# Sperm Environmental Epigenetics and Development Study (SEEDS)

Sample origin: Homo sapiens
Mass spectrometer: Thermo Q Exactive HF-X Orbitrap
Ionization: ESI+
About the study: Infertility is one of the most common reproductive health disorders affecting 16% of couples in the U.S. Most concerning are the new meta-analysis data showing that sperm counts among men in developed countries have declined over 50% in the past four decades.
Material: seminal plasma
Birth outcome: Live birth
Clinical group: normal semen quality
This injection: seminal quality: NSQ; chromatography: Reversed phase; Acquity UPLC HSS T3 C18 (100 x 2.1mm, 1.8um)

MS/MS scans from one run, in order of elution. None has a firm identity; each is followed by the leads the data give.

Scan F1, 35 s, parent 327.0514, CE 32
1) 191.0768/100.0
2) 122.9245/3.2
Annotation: Reads as inorganic or metal-containing ion. This scan alone may not settle the call. Confidence 0.78.

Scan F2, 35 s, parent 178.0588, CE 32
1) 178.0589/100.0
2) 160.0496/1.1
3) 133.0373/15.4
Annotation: C6H9N3NaO2+; most likely C6H9N3O2 as [M+Na]+. No structure assigned. Confidence 0.87.
Ranked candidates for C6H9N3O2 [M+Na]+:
  histidine, NC(Cc1c[nH]cn1)C(=O)O, p=0.16
  3-(1-Pyrazolyl)-alanine, NC(Cn1cccn1)C(=O)O, p=0.05
  something else, p=0.79
Fragment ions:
  178.0589 precursor
  133.0373 C5H6N2NaO+

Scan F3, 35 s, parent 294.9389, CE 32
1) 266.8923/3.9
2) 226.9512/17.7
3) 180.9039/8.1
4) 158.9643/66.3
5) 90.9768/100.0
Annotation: Reads as inorganic or metal-containing ion. Confidence 0.80.

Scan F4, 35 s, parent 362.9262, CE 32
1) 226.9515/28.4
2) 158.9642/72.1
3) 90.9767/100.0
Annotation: Reads as inorganic or metal-containing ion. Confidence 0.80.

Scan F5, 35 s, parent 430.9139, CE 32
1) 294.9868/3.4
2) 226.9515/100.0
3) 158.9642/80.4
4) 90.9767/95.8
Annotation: Likely salt cluster ion: C6H6O12Na7+. Confidence 0.84.

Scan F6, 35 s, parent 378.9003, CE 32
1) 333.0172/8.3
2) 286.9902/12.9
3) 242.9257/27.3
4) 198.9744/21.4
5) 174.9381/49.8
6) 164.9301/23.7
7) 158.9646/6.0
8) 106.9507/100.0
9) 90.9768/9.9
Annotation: Reads as inorganic or metal-containing ion. Confidence 0.80.

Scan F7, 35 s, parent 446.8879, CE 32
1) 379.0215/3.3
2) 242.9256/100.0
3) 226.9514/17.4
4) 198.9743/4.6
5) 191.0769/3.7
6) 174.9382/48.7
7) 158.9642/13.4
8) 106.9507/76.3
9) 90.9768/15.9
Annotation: Reads as inorganic or metal-containing ion. Confidence 0.80.

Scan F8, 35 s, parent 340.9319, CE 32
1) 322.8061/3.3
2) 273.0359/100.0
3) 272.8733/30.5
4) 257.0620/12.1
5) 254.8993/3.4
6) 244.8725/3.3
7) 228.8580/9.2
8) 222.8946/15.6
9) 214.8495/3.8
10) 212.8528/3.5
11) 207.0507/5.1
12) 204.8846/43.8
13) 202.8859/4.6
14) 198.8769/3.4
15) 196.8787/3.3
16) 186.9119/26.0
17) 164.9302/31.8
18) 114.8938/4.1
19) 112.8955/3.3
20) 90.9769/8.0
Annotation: Reads as inorganic or metal-containing ion. Confidence 0.80. The spectrum may be mixed.

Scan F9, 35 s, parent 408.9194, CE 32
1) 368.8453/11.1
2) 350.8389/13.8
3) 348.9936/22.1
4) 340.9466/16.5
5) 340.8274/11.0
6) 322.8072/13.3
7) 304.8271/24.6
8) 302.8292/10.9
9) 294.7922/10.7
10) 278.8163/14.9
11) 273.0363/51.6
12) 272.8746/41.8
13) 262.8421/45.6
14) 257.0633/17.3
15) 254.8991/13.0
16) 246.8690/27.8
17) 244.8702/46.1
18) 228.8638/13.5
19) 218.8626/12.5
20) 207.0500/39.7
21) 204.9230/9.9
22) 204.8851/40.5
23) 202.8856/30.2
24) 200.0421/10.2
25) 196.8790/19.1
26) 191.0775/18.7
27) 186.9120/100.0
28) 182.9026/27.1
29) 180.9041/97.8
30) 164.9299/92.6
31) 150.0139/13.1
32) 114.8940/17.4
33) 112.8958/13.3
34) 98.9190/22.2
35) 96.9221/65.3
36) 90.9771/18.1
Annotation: Reads as inorganic or metal-containing ion. Confidence 0.65.

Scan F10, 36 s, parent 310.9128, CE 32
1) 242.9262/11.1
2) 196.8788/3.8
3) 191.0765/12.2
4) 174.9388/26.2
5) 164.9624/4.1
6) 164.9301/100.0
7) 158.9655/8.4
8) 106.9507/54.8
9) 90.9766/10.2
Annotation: Reads as inorganic or metal-containing ion. Confidence 0.80.

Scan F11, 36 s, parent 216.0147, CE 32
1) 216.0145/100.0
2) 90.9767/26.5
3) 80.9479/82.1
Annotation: Composition C6H8KN3NaO2+; not identified further. This ion alone may not settle the call. Much of the strong signal is not assigned to this ion.

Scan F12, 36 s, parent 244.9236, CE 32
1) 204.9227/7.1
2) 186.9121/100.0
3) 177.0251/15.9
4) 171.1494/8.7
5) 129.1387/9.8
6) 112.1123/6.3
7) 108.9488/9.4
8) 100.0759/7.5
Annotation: No confident match or formula.

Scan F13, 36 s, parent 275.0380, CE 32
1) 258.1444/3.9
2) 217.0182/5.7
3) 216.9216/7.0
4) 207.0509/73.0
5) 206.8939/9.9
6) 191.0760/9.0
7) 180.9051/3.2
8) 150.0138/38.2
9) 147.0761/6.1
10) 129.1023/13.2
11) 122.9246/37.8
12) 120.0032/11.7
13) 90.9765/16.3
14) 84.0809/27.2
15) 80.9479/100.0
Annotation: No confident match or formula.

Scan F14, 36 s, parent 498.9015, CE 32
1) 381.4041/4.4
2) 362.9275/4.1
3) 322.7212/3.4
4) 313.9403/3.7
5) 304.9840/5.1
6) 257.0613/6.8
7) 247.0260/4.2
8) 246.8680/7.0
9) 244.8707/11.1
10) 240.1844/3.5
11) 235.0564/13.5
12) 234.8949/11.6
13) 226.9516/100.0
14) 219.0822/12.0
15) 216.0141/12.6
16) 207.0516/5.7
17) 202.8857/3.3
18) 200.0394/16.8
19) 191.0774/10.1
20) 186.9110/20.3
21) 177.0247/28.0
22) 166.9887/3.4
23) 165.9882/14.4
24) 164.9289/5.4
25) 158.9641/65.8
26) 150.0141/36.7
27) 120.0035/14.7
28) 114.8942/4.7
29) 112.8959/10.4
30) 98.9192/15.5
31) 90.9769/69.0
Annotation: Reads as inorganic or metal-containing ion. This scan alone may not settle the call. Confidence 0.78.

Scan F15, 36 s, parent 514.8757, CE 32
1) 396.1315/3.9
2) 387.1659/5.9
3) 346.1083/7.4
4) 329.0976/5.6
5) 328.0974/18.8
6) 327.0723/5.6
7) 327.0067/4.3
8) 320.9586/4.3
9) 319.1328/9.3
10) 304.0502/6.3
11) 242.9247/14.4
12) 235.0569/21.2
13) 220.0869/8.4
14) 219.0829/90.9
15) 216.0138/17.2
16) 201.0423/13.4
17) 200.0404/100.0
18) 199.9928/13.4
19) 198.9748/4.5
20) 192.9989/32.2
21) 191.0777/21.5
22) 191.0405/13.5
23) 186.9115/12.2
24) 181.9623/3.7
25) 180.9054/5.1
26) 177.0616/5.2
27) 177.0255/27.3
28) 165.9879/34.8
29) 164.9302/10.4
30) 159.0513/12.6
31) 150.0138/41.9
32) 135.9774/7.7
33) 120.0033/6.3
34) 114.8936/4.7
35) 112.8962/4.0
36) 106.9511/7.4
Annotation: Reads as inorganic or metal-containing ion. This scan alone may not settle the call. Confidence 0.78.

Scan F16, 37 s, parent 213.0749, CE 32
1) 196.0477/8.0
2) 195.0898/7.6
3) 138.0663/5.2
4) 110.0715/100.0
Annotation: Tentatively Arginine, NC(N)=NCCCC(N)C(=O)O (C6H14N4O2, [M+K]+). Class: Carboxylic acids and derivatives. This ion alone may not settle the call. Confidence 0.64.
Fragment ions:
  196.0477 C6H11KN3O2+
  138.0663 C6H8N3O+
  110.0715 C5H8N3+
